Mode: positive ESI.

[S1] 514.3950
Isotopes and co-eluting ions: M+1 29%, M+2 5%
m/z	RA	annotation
59.049	1.00	C3H7O+
87.080	0.06	C5H11O+
89.059	0.29	C4H9O2+
101.059	0.06	C5H9O2+
101.096	0.07	C6H13O+
103.075	0.26	C5H11O2+
115.111	0.10	C7H15O+
131.106	0.05	C7H15O2+
133.086	0.07	C6H13O3+
145.122	0.06	C8H17O2+
147.101	0.07	C7H15O3+
159.138	0.40	C9H19O2+
173.153	0.06	C10H21O2+
217.180	0.08	C12H25O3+
Annotation: Ion formula probably C25H56NO9+. Eluted at 9.3 min. Energy setting: 35.

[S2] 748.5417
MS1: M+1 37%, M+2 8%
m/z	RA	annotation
83.085	0.08	C6H11+
87.044	0.10	C4H7O2+
87.080	0.05	C5H11O+
89.059	1.00	C4H9O2+
101.096	0.22	C6H13O+
103.075	0.10	C5H11O2+
131.106	0.15	C7H15O2+
133.085	0.11	C6H13O3+
145.122	0.49	C8H17O2+
147.101	0.06	C7H15O3+
159.137	0.13	C9H19O2+
189.148	0.19	C10H21O3+
203.164	0.20	C11H23O3+
748.539	0.11	C36H78NO14+ (precursor)
Annotation: Ion C36H78NO14+, likely [M+NH4]+ of C36H74O14; structure open. Eluted at 9.3 min. Energy setting: 35.

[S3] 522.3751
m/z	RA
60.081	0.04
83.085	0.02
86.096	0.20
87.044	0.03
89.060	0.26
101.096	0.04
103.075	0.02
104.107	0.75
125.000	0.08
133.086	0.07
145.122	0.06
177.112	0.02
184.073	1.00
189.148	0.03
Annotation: Reads as multiply charged ion. This ion alone may not settle the call. The spectrum may be mixed. Eluted at 9.3 min. Energy setting: 35.

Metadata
Organism: Homo sapiens
MS platform: Thermo Orbitrap Fusion Lumos Tribrid
Study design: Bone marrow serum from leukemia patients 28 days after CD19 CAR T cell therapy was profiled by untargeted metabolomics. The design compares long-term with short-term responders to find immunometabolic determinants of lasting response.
Run details: clinical group: leukemia, long-term responder to CD19 CAR T therapy; material: bone marrow serum; method: reversed-phase positive; treatment: CD19 CAR T cell therapy; time: day 28 after CAR T infusion
Data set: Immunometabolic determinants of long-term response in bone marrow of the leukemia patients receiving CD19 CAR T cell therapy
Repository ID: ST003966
